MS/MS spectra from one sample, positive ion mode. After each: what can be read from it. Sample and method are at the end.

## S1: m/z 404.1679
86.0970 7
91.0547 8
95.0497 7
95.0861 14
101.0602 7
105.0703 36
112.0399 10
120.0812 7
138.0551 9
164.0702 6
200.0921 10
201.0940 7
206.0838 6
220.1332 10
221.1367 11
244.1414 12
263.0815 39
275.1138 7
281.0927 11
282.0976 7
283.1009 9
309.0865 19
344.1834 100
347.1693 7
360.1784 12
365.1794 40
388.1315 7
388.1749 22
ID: Losses from the precursor: CO2 to 360.1784. Fragments with one fitting formula: 138.0551 C7H8NO2+, 120.0812 C8H10N+, 112.0399 C5H6NO2+, 105.0703 C8H9+, 101.0602 C5H9O2+, 95.0861 C7H11+, 95.0497 C6H7O+, 91.0547 C7H7+, 86.0970 C5H12N+. Retention 10.5 min.

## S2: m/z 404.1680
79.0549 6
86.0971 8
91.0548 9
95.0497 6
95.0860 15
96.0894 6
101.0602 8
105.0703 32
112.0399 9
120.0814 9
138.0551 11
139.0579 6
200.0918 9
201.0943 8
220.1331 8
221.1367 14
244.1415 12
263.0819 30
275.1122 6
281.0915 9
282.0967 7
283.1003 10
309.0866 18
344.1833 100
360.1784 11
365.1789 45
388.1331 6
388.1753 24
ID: Losses from the precursor: CO2 to 360.1784. Fragments with one fitting formula: 138.0551 C7H8NO2+, 120.0814 C8H10N+, 112.0399 C5H6NO2+, 105.0703 C8H9+, 101.0602 C5H9O2+, 95.0860 C7H11+, 95.0497 C6H7O+, 91.0548 C7H7+, 86.0971 C5H12N+, 79.0549 C6H7+. Retention 10.5 min.

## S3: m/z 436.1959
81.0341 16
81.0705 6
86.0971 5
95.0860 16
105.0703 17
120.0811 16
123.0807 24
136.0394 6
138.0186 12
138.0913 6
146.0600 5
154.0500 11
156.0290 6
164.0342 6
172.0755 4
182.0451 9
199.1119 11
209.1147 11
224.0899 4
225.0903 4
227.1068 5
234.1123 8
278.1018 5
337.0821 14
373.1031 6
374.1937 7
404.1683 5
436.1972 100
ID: Fragments with one fitting formula: 154.0500 C7H8NO3+, 138.0913 C8H12NO+, 123.0807 C8H11O+, 120.0811 C8H10N+, 105.0703 C8H9+, 95.0860 C7H11+, 86.0971 C5H12N+, 81.0705 C6H9+, 81.0341 C5H5O+. Commonly read as 120.0811 (phenylalanine immonium), 86.0971 (leucine or isoleucine immonium), though other structures fit. Formula candidates: C22H30NO8+ (81% of fragment height). Retention 10.6 min.

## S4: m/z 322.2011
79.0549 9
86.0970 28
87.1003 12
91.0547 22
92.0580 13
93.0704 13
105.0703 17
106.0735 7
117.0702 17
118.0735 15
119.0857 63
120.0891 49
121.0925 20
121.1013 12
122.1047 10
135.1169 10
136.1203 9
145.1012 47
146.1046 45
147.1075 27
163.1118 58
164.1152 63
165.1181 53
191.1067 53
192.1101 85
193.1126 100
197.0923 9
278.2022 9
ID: Composition C18H28NO4+; not identified further. Some main peaks are unassigned, so the spectrum may be mixed. Retention 10.7 min.

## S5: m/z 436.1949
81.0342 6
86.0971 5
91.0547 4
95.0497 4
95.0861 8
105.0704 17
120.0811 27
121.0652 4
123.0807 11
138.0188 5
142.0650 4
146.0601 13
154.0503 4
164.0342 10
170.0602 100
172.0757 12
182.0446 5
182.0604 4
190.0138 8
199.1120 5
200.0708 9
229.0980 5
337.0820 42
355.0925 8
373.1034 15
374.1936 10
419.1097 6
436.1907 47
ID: Fragments with one fitting formula: 164.0342 C8H6NO3+, 123.0807 C8H11O+, 120.0811 C8H10N+, 105.0704 C8H9+, 95.0861 C7H11+, 86.0971 C5H12N+, 81.0342 C5H5O+. Commonly read as 120.0811 (phenylalanine immonium), though other structures fit. Retention 10.7 min.

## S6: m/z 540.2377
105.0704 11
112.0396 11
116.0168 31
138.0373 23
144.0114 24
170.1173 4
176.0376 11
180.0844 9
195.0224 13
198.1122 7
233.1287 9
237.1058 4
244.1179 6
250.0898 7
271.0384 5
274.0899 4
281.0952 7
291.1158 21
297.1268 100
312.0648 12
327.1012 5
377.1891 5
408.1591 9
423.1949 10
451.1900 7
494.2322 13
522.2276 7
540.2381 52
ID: C25H38N3O8S+; most likely C25H37N3O8S as [M+H]+. No structure assigned. Likely class: Carboxylic acids and derivatives. Retention 10.7 min.
Peaks: 540.2381 = C25H38N3O8S+ precursor; 522.2276 = C25H36N3O7S+ (loss of H2O); 494.2322 = C24H36N3O6S+ (loss of CH2O2); 451.1900 = C22H31N2O6S+ (loss of C3H7NO2); 423.1949 = C21H31N2O5S+; 408.1591 = C19H26N3O5S+; 377.1891 = C20H29N2O3S+; 327.1012 = C14H19N2O5S+; 312.0648 = C12H14N3O5S+; 291.1158 = C15H19N2O2S+; 274.0899 = C15H16NO2S+; 271.0384 = C10H11N2O5S+; 250.0898 = C13H16NO2S+; 244.1179 = C11H18NO5+; 237.1058 = C12H17N2OS+; 233.1287 = C13H17N2O2+; 198.1122 = C10H16NO3+; 180.0844 = C10H14NS+; 176.0376 = C6H10NO3S+; 144.0114 = C5H6NO2S+; 138.0373 = C7H8NS+; 116.0168 = C4H6NOS+; 112.0396 = C5H6NO2+; 105.0704 = C8H9+

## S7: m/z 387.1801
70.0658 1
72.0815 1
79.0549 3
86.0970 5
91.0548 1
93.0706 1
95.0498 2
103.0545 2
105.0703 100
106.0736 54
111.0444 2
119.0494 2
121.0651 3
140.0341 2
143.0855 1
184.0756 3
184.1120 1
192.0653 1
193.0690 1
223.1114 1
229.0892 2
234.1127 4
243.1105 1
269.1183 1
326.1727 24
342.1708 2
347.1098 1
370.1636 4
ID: C22H27O6+; most likely C22H26O6 as [M+H]+. No structure assigned. Retention 10.7 min.
Peaks: 105.0703 = C8H9+
Candidates for C22H26O6 [M+H]+, with the chance of each: Cc1ccc(C2OC3COC(c4ccc(C)cc4)OC3C(C(O)CO)O2)cc1, p=49%; Cc1ccc(C2OCC(C3OC(c4ccc(C)cc4)OC3C(O)CO)O2)cc1, p=5%; Cc1ccc(C2OCC(C(O)C(O)C3COC(c4ccc(C)cc4)O3)O2)cc1, p=3%; not listed, p=43%

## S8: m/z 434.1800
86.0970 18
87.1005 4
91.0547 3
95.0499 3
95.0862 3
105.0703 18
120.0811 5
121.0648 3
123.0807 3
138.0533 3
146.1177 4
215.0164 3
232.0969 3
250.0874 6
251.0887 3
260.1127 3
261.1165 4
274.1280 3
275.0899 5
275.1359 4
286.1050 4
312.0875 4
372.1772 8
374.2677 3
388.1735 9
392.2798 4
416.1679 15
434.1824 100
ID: Fragments with one fitting formula: 146.1177 C7H16NO2+, 123.0807 C8H11O+, 121.0648 C8H9O+, 120.0811 C8H10N+, 105.0703 C8H9+, 95.0862 C7H11+, 95.0499 C6H7O+, 91.0547 C7H7+, 86.0970 C5H12N+. Commonly read as 120.0811 (phenylalanine immonium), 91.0547 (benzyl or tropylium), 86.0970 (leucine or isoleucine immonium), though other structures fit. Formula candidates: C20H29NNaO8+ (75% of fragment height). Retention 10.8 min.

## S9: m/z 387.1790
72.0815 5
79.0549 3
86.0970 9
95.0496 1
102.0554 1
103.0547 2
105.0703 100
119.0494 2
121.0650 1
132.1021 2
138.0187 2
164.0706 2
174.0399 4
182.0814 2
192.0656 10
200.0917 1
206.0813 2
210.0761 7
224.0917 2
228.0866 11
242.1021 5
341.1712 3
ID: Fragments with one fitting formula: 105.0703 C8H9+, 86.0970 C5H12N+. Retention 10.8 min.

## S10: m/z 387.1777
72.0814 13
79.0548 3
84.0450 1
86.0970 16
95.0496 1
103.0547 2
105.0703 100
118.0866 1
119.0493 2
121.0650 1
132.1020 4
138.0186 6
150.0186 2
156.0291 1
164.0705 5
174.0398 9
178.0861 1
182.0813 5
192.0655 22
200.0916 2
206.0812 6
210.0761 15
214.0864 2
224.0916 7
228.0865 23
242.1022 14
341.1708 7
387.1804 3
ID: Fragments with one fitting formula: 105.0703 C8H9+, 86.0970 C5H12N+, 72.0814 C4H10N+. Commonly read as 86.0970 (leucine or isoleucine immonium), though other structures fit. Formula candidates: C17H27N2O8+ (97% of fragment height). Retention 10.8 min.

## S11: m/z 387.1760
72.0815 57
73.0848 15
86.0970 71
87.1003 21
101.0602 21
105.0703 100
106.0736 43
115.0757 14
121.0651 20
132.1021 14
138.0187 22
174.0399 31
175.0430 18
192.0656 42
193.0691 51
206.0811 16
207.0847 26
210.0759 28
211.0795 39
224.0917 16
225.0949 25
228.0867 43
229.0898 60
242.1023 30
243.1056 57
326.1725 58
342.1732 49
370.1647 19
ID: Fragments with one fitting formula: 132.1021 C6H14NO2+, 121.0651 C8H9O+, 115.0757 C6H11O2+, 105.0703 C8H9+, 101.0602 C5H9O2+, 86.0970 C5H12N+, 72.0815 C4H10N+. Commonly read as 86.0970 (leucine or isoleucine immonium), though other structures fit. Retention 10.9 min.

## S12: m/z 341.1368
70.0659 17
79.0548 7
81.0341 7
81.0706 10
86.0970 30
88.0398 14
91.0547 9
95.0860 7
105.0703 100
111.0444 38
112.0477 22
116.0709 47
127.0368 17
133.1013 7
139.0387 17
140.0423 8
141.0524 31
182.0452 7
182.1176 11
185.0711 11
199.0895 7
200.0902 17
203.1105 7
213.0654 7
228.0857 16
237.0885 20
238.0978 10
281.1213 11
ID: Fragments with one fitting formula: 133.1013 C10H13+, 116.0709 C5H10NO2+, 111.0444 C6H7O2+, 105.0703 C8H9+, 95.0860 C7H11+, 91.0547 C7H7+, 88.0398 C3H6NO2+, 86.0970 C5H12N+, 81.0706 C6H9+, 81.0341 C5H5O+, 79.0548 C6H7+. Commonly read as 86.0970 (leucine or isoleucine immonium), though other structures fit. Retention 10.9 min.

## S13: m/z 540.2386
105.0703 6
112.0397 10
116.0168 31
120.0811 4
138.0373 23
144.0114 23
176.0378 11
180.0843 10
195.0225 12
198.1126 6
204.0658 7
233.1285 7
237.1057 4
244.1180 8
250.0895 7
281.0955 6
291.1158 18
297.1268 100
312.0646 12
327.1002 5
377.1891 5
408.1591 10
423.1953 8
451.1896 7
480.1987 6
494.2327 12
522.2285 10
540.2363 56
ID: C25H38N3O8S+; most likely C25H37N3O8S as [M+H]+. No structure assigned. Retention 10.9 min.
Peaks: 540.2363 = C25H38N3O8S+ precursor; 522.2285 = C25H36N3O7S+ (loss of H2O); 494.2327 = C24H36N3O6S+ (loss of CH2O2); 451.1896 = C22H31N2O6S+ (loss of C3H7NO2); 423.1953 = C21H31N2O5S+; 408.1591 = C19H26N3O5S+; 377.1891 = C20H29N2O3S+; 312.0646 = C12H14N3O5S+; 297.1268 = C14H21N2O3S+; 291.1158 = C15H19N2O2S+; 281.0955 = C13H17N2O3S+; 250.0895 = C13H16NO2S+; 244.1180 = C11H18NO5+; 237.1057 = C12H17N2OS+; 233.1285 = C13H17N2O2+; 204.0658 = C11H10NO3+; 198.1126 = C10H16NO3+; 180.0843 = C10H14NS+; 176.0378 = C6H10NO3S+; 144.0114 = C5H6NO2S+; 138.0373 = C7H8NS+; 116.0168 = C4H6NOS+; 112.0397 = C5H6NO2+; 105.0703 = C8H9+

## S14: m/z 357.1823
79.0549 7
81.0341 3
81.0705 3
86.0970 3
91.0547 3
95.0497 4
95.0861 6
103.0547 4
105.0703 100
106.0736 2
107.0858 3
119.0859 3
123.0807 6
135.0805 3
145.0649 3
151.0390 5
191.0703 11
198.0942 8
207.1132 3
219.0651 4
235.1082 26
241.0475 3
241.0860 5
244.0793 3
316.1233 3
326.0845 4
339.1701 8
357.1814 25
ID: C20H25N2O4+; most likely C20H24N2O4 as [M+H]+. No structure assigned. Retention 10.9 min.
Peaks: 357.1814 = C20H25N2O4+ precursor; 339.1701 = C20H23N2O3+ (loss of H2O); 241.0860 = C15H13O3+; 235.1082 = C12H15N2O3+; 219.0651 = C12H11O4+; 191.0703 = C11H11O3+; 151.0390 = C8H7O3+; 123.0807 = C8H11O+; 105.0703 = C8H9+; 95.0861 = C7H11+; 79.0549 = C6H7+

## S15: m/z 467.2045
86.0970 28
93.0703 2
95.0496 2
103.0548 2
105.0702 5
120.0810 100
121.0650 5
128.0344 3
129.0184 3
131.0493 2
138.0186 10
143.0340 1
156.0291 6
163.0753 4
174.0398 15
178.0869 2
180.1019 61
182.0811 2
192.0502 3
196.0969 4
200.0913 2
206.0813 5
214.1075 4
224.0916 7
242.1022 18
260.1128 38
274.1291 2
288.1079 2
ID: Fragments with one fitting formula: 120.0810 C8H10N+, 105.0702 C8H9+, 86.0970 C5H12N+. Commonly read as 120.0810 (phenylalanine immonium), 86.0970 (leucine or isoleucine immonium), though other structures fit. Formula candidates: C19H35N2O9S+ (100% of fragment height). Retention 11.0 min.

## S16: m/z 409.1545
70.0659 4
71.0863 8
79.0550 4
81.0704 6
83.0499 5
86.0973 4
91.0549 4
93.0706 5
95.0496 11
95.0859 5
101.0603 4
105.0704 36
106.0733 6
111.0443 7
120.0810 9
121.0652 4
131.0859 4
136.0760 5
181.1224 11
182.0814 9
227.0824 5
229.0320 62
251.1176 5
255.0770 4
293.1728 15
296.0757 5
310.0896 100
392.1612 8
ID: Fragments with one fitting formula: 136.0760 C8H10NO+, 120.0810 C8H10N+, 111.0443 C6H7O2+, 105.0704 C8H9+, 95.0496 C6H7O+, 83.0499 C5H7O+, 81.0704 C6H9+. Formula candidates: C18H25N4O5S+ (83% of fragment height). Retention 11.0 min.

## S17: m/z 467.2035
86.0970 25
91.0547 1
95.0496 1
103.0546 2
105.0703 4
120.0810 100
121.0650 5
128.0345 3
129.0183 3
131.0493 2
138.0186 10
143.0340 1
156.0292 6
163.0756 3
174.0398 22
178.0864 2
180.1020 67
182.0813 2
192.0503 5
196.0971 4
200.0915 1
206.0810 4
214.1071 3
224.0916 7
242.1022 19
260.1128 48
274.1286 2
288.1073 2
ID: Fragments with one fitting formula: 120.0810 C8H10N+, 86.0970 C5H12N+. Commonly read as 120.0810 (phenylalanine immonium), 86.0970 (leucine or isoleucine immonium), though other structures fit. Formula candidates: C22H31N2O9+ (98% of fragment height). Retention 11.1 min.

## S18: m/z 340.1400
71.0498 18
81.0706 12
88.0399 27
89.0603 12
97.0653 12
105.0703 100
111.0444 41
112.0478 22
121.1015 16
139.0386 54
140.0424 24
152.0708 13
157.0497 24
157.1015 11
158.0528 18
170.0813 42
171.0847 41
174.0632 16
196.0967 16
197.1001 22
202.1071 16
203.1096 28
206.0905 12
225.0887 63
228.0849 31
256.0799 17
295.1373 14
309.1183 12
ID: Tentative composition C16H22NO7+. Retention 11.1 min.
Peaks: 202.1071 = C9H16NO4+; 196.0967 = C10H14NO3+; 170.0813 = C8H12NO3+; 157.1015 = C12H13+; 157.0497 = C7H9O4+; 152.0708 = C8H10NO2+; 139.0386 = C7H7O3+; 121.1015 = C9H13+; 111.0444 = C6H7O2+; 105.0703 = C8H9+; 97.0653 = C6H9O+; 89.0603 = C4H9O2+; 88.0399 = C3H6NO2+; 81.0706 = C6H9+; 71.0498 = C4H7O+

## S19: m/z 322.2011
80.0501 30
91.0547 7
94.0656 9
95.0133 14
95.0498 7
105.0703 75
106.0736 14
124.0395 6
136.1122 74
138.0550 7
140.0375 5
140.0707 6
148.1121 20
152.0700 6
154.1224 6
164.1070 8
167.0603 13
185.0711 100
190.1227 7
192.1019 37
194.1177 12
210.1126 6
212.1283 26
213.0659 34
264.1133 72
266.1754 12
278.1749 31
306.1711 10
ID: Tentative composition C18H28NO4+. Retention 11.1 min.
Peaks: 306.1711 = C17H24NO4+ (loss of CH4); 278.1749 = C16H24NO3+ (loss of C2H4O); 266.1754 = C15H24NO3+ (loss of C3H4O); 212.1283 = C11H18NO3+; 210.1126 = C11H16NO3+; 194.1177 = C11H16NO2+; 192.1019 = C11H14NO2+; 190.1227 = C12H16NO+; 164.1070 = C10H14NO+; 154.1224 = C9H16NO+; 152.0700 = C8H10NO2+; 148.1121 = C10H14N+; 140.0707 = C7H10NO2+; 138.0550 = C7H8NO2+; 136.1122 = C9H14N+; 124.0395 = C6H6NO2+; 105.0703 = C8H9+; 95.0498 = C6H7O+; 95.0133 = C5H3O2+; 94.0656 = C6H8N+; 91.0547 = C7H7+; 80.0501 = C5H6N+

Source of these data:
Organism listed for the study: Streptomyces
MS platform: Q Exactive
Study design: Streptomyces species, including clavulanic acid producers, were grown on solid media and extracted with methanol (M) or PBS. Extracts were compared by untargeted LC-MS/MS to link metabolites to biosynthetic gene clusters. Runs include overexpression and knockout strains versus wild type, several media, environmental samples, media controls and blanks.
This injection: extract: methanol; genotype: wild type
Title: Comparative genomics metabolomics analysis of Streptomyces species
